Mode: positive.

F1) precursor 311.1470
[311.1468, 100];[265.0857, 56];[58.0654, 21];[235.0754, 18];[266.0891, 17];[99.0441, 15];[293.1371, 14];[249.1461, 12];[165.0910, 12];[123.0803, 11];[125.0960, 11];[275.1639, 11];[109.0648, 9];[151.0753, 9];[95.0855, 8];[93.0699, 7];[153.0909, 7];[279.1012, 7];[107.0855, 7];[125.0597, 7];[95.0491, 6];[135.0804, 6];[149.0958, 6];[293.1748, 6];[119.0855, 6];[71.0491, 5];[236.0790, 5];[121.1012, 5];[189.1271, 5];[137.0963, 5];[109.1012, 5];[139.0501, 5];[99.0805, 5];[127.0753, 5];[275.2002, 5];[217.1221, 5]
Ion formula C14H24NaO6+; adduct and structure open. This scan alone may not settle the call. RT 3.1 min.

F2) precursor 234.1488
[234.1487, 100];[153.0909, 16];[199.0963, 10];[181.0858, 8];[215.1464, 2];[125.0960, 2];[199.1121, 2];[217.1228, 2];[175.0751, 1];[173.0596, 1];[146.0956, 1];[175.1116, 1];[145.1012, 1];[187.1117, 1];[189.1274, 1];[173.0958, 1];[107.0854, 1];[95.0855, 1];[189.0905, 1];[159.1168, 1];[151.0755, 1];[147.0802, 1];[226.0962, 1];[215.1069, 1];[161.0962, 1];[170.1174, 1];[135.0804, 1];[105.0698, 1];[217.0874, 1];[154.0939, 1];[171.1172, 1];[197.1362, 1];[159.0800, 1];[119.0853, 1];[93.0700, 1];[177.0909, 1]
Tentative composition C14H20NO2+. RT 2.7 min.
Peak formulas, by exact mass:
- 93.0700 C7H9+
- 95.0855 C7H11+
- 105.0698 C8H9+
- 107.0854 C8H11+
- 119.0853 C9H11+
- 125.0960 C8H13O+
- 135.0804 C9H11O+ (C5H9NO lost)
- 145.1012 C11H13+ (C3H7NO2 lost)
- 146.0956 C10H12N+ (C4H8O2 lost)
- 147.0802 C10H11O+ (C4H9NO lost)
- 151.0755 C9H11O2+ (C5H9N lost)
- 153.0909 C9H13O2+ (C5H7N lost)
- 159.0800 C11H11O+ (C3H9NO lost)
- 159.1168 C12H15+ (C2H5NO2 lost)
- 161.0962 C11H13O+ (C3H7NO lost)
- 170.1174 C9H16NO2+ (C5H4 lost)
- 171.1172 C13H15+ (CH5NO2 lost)
- 173.0958 C12H13O+ (C2H7NO lost)
- 175.0751 C11H11O2+ (C3H9N lost)
- 175.1116 C12H15O+ (C2H5NO lost)
- 177.0909 C11H13O2+ (C3H7N lost)
- 187.1117 C13H15O+ (CH5NO lost)
- 189.0905 C12H13O2+ (C2H7N lost)
- 189.1274 C13H17O+ (CH3NO lost)
- 199.1121 C14H15O+ (H2O + NH3 lost)
- 217.1228 C14H17O2+ (NH3 lost)
- 234.1487 C14H20NO2+ (precursor)

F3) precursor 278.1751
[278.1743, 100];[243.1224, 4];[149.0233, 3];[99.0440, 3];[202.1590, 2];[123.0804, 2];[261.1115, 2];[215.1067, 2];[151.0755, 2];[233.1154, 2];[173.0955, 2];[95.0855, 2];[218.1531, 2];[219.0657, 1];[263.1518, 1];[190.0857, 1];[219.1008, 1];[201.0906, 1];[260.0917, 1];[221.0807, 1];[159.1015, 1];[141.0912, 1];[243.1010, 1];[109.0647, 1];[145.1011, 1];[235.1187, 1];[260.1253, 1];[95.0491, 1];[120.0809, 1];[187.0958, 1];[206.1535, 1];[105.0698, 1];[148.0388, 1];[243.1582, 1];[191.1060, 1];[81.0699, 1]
C16H24NO3+; most likely C16H23NO3 as [M+H]+. No structure assigned. RT 2.6 min.
Peak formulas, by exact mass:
- 81.0699 C6H9+
- 95.0491 C6H7O+
- 95.0855 C7H11+
- 99.0440 C5H7O2+
- 105.0698 C8H9+
- 109.0647 C7H9O+
- 120.0809 C8H10N+
- 123.0804 C8H11O+
- 141.0912 C8H13O2+
- 145.1011 C11H13+
- 148.0388 C8H6NO2+
- 149.0233 C8H5O3+
- 151.0755 C9H11O2+
- 159.1015 C8H15O3+
- 173.0955 C12H13O+
- 190.0857 C11H12NO2+ (C5H12O lost)
- 191.1060 C12H15O2+ (C4H9NO lost)
- 201.0906 C13H13O2+ (C3H11NO lost)
- 202.1590 C14H20N+ (C2H4O3 lost)
- 206.1535 C13H20NO+ (C3H4O2 lost)
- 215.1067 C14H15O2+ (C2H9NO lost)
- 218.1531 C14H20NO+ (C2H4O2 lost)
- 219.1008 C13H15O3+ (C3H9N lost)
- 263.1518 C15H21NO3+•
- 278.1743 C16H24NO3+ (precursor)

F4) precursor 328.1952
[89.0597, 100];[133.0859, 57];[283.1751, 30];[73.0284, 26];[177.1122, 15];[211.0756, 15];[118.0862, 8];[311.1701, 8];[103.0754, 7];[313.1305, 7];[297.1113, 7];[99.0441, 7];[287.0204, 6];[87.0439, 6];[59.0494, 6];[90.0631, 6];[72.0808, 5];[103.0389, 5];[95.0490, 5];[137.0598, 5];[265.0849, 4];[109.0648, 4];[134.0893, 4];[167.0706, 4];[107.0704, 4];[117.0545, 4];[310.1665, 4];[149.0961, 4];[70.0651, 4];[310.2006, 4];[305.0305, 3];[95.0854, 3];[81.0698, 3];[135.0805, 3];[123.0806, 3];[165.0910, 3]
[M+NH4]+ of C13H26O8, probably O=COCCOCCOCCOCCOCCOCCO. Class: Carboxylic acids and derivatives. RT 2.6 min.
Structure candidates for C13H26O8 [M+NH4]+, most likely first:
- O=COCCOCCOCCOCCOCCOCCO (0.71)
- none of these (0.29)
Peak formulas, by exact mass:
- 59.0494 C3H7O+
- 73.0284 C3H5O2+
- 87.0439 C4H7O2+
- 89.0597 C4H9O2+ from *CCOCCO
- 95.0490 C6H7O+
- 99.0441 C5H7O2+
- 103.0389 C4H7O3+
- 103.0754 C5H11O2+
- 133.0859 C6H13O3+ from *CCOCCOCCO
- 137.0598 C8H9O2+
- 177.1122 C8H17O4+ from *CCOCCOCCOCCO
- 283.1751 C12H27O7+ (CH3NO lost)
- 311.1701 C13H27O8+ (NH3 lost)

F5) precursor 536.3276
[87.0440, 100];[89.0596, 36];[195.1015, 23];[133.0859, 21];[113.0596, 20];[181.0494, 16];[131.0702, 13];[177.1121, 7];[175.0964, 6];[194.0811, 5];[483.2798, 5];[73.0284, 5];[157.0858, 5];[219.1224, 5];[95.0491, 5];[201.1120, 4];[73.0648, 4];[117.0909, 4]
C22H50NO13+; most likely C22H46O13 as [M+NH4]+. No structure assigned. RT 3.0 min.
Peak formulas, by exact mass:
- 73.0284 C3H5O2+
- 87.0440 C4H7O2+
- 89.0596 C4H9O2+
- 95.0491 C6H7O+
- 113.0596 C6H9O2+
- 131.0702 C6H11O3+
- 133.0859 C6H13O3+
- 157.0858 C8H13O3+
- 175.0964 C8H15O4+
- 177.1121 C8H17O4+
- 181.0494 C9H9O4+
- 194.0811 C10H12NO3+
- 195.1015 C11H15O3+
- 201.1120 C10H17O4+
- 219.1224 C10H19O5+
- 483.2798 C22H43O11+ (2 H2O + NH3 lost)

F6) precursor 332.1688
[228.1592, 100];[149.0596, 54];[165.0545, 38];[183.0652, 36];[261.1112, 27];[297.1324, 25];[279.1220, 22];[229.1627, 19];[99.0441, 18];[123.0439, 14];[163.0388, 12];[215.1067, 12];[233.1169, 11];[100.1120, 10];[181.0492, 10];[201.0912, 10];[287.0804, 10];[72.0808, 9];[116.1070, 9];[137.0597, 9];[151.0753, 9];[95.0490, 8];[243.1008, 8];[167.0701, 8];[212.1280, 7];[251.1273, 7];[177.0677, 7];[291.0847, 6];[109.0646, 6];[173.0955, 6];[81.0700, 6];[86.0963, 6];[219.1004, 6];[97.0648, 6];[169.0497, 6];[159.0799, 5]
Precursor loses H2O + NH3 to 297.1324. Small ions: 169.0497 C8H9O4+, 151.0753 C9H11O2+, 137.0597 C8H9O2+, 123.0439 C7H7O2+, 116.1070 C6H14NO+, 109.0646 C7H9O+, 100.1120 C6H14N+, 99.0441 C5H7O2+, 97.0648 C6H9O+, 95.0490 C6H7O+, 86.0963 C5H12N+, 81.0700 C6H9+, 72.0808 C4H10N+. No confident formula. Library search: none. RT 2.5 min.

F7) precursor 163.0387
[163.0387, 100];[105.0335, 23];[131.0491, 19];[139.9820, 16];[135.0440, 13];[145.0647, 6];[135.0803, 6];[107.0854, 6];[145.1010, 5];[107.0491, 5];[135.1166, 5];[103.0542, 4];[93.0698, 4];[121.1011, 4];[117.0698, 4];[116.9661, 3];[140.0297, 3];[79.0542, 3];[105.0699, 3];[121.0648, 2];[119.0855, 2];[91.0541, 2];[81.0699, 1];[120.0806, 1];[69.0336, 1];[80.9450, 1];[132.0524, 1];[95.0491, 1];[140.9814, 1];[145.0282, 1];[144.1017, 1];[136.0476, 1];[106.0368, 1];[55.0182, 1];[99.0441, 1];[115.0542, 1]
C9H7O3+; most likely C9H6O3 as [M+H]+. No structure assigned. RT 2.9 min.

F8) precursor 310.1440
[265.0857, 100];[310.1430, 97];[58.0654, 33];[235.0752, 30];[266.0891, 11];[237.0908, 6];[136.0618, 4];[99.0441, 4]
Precursor loses C2H7N to 265.0857. Formula candidates: C19H20NO3+, score 0.77. If C19H20NO3+: fragments: 265.0857 C17H13O3+, 237.0908 C16H13O2+, 235.0752 C16H11O2+, 58.0654 C3H8N+. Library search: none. RT 3.1 min.

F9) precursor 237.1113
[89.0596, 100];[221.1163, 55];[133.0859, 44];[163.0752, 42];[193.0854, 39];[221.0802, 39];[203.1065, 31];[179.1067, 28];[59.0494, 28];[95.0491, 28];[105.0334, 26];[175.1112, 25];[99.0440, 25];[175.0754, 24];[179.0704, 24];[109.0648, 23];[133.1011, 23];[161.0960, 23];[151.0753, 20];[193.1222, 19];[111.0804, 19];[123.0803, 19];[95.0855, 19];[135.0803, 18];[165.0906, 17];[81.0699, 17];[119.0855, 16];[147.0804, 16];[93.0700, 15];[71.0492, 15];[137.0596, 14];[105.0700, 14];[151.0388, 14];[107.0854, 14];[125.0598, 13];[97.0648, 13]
Tentative composition C13H17O4+. RT 2.2 min.
Peak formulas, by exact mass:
- 59.0494 C3H7O+
- 71.0492 C4H7O+
- 81.0699 C6H9+
- 89.0596 C4H9O2+
- 93.0700 C7H9+
- 95.0491 C6H7O+
- 95.0855 C7H11+
- 97.0648 C6H9O+
- 99.0440 C5H7O2+
- 105.0334 C7H5O+
- 105.0700 C8H9+
- 107.0854 C8H11+
- 109.0648 C7H9O+
- 111.0804 C7H11O+
- 119.0855 C9H11+
- 123.0803 C8H11O+
- 125.0598 C7H9O2+
- 133.0859 C6H13O3+
- 133.1011 C10H13+
- 135.0803 C9H11O+
- 137.0596 C8H9O2+
- 147.0804 C10H11O+ (C3H6O3 lost)
- 151.0388 C8H7O3+ (C5H10O lost)
- 151.0753 C9H11O2+ (C4H6O2 lost)
- 161.0960 C11H13O+ (C2H4O3 lost)
- 163.0752 C10H11O2+ (C3H6O2 lost)
- 165.0906 C10H13O2+ (C3H4O2 lost)
- 175.0754 C11H11O2+ (C2H6O2 lost)
- 175.1112 C12H15O+ (CH2O3 lost)
- 179.0704 C10H11O3+ (C3H6O lost)
- 179.1067 C11H15O2+ (C2H2O2 lost)
- 193.0854 C11H13O3+ (C2H4O lost)
- 193.1222 C12H17O2+ (CO2 lost)
- 221.0802 C12H13O4+ (CH4 lost)

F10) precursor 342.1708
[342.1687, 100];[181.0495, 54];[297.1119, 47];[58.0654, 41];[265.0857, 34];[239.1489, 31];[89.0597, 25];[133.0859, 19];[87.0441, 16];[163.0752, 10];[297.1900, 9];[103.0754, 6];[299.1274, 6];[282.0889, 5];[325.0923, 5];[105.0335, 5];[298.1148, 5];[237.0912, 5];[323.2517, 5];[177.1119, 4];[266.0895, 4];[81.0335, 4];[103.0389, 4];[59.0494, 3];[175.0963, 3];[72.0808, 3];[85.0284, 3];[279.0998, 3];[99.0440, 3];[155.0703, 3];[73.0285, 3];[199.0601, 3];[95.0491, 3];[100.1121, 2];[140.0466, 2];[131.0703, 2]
C20H24NO4+; most likely C20H24NO4 as [M]+. No structure assigned. RT 2.7 min.
Peak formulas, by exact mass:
- 58.0654 C3H8N+
- 59.0494 C3H7O+
- 72.0808 C4H10N+
- 73.0285 C3H5O2+
- 81.0335 C5H5O+
- 85.0284 C4H5O2+
- 87.0441 C4H7O2+
- 95.0491 C6H7O+
- 99.0440 C5H7O2+
- 100.1121 C6H14N+
- 103.0389 C4H7O3+
- 103.0754 C5H11O2+
- 105.0335 C7H5O+
- 131.0703 C6H11O3+
- 155.0703 C8H11O3+
- 163.0752 C10H11O2+
- 175.0963 C8H15O4+
- 181.0495 C9H9O4+
- 237.0912 C16H13O2+
- 265.0857 C17H13O3+ (C3H11NO lost)
- 297.1119 C18H17O4+ (C2H7N lost)
- 299.1274 C18H19O4+ (C2H5N lost)
- 342.1687 C20H24NO4+ (precursor)

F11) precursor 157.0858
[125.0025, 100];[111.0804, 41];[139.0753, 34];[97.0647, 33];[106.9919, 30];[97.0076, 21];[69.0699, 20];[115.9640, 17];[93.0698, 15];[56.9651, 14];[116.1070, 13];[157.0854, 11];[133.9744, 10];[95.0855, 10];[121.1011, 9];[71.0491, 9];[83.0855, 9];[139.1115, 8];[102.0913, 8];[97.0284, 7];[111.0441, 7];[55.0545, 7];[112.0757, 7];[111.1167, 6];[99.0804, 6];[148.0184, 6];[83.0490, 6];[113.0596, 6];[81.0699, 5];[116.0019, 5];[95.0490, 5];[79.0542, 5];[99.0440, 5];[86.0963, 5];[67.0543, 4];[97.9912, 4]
C8H13O3+; most likely C8H12O3 as [M+H]+. No structure assigned. Much of the strong signal is not assigned to this ion. RT 2.3 min.

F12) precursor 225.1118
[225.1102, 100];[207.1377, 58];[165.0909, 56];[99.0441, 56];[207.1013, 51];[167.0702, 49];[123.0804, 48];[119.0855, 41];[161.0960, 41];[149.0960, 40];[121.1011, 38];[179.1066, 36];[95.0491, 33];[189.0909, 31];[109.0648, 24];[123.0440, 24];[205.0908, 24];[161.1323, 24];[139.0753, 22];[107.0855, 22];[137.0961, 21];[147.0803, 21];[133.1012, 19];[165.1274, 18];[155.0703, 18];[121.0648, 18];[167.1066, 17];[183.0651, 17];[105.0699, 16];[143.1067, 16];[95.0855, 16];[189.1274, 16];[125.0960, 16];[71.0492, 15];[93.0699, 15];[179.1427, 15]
Precursor loses H2O to 207.1013, CH2O2 to 179.1066, C2H4O2 to 165.0909, CH2O2 + H2O to 161.0960. Small ions: 165.1274 C11H17O+, 155.0703 C8H11O3+, 149.0960 C10H13O+, 143.1067 C8H15O2+, 139.0753 C8H11O2+, 137.0961 C9H13O+, 133.1012 C10H13+, 125.0960 C8H13O+, 123.0804 C8H11O+, 123.0440 C7H7O2+, 121.1011 C9H13+, 121.0648 C8H9O+, 119.0855 C9H11+, 109.0648 C7H9O+, 107.0855 C8H11+, 105.0699 C8H9+, 99.0441 C5H7O2+, 95.0855 C7H11+, 95.0491 C6H7O+, 93.0699 C7H9+, 71.0492 C4H7O+. No confident formula. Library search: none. RT 2.7 min.

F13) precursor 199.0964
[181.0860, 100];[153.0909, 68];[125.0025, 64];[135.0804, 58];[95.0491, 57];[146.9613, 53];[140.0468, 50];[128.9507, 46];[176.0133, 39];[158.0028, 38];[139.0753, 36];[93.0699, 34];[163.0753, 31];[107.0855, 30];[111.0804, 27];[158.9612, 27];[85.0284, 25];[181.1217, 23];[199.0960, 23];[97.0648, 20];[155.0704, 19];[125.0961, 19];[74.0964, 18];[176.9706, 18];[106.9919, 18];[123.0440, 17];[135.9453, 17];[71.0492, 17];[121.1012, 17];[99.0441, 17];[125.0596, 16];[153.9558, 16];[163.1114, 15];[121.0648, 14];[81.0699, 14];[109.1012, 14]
C10H15O4+; most likely C10H14O4 as [M+H]+. No structure assigned. This scan alone may not settle the call. RT 2.6 min.
Peak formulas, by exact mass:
- 71.0492 C4H7O+
- 81.0699 C6H9+
- 85.0284 C4H5O2+
- 93.0699 C7H9+
- 95.0491 C6H7O+
- 97.0648 C6H9O+
- 99.0441 C5H7O2+
- 107.0855 C8H11+ (C2H4O4 lost)
- 109.1012 C8H13+ (C2H2O4 lost)
- 111.0804 C7H11O+ (C3H4O3 lost)
- 121.0648 C8H9O+ (C2H6O3 lost)
- 121.1012 C9H13+ (CH2O4 lost)
- 123.0440 C7H7O2+ (C3H8O2 lost)
- 125.0596 C7H9O2+ (C3H6O2 lost)
- 125.0961 C8H13O+ (C2H2O3 lost)
- 135.0804 C9H11O+ (CH2O2 + H2O lost)
- 139.0753 C8H11O2+ (C2H4O2 lost)
- 140.0468 C7H8O3+•
- 153.0909 C9H13O2+ (CH2O2 lost)
- 155.0704 C8H11O3+ (C2H4O lost)
- 163.0753 C10H11O2+ (2 H2O lost)
- 181.0860 C10H13O3+ (H2O lost)
- 199.0960 C10H15O4+ (precursor)

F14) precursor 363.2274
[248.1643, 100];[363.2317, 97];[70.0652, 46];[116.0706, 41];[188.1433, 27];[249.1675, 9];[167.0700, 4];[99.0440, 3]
Formula candidates: C20H31N2O4+, score 0.68. Top candidate: [M+H]+ of C20H30N2O4. If C20H31N2O4+: main product ions: 248.1643 C15H22NO2+, 188.1433 C13H18N+, 116.0706 C5H10NO2+, 70.0652 C4H8N+. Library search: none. RT 2.9 min.

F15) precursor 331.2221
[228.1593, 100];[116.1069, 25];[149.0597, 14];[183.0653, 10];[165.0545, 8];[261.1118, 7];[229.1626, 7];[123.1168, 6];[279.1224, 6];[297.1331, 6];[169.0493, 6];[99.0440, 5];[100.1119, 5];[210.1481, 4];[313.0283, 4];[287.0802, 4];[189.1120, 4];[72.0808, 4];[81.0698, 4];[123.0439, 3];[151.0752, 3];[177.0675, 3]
Small ions: 123.1168 C9H15+, 116.1069 C6H14NO+, 99.0440 C5H7O2+. Formula candidates: C16H31N2O5+, score 0.16. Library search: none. RT 2.5 min.

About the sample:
Source given for the study: built environment
MS platform: Q Exactive
Extract: 50% ethanol
Setting: teaching building
Surface location: Male Statue
Material: wood surface swab
Method: C18 positive ESI Q Exactive Plus
Dataset: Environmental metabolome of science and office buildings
Keywords: built environment
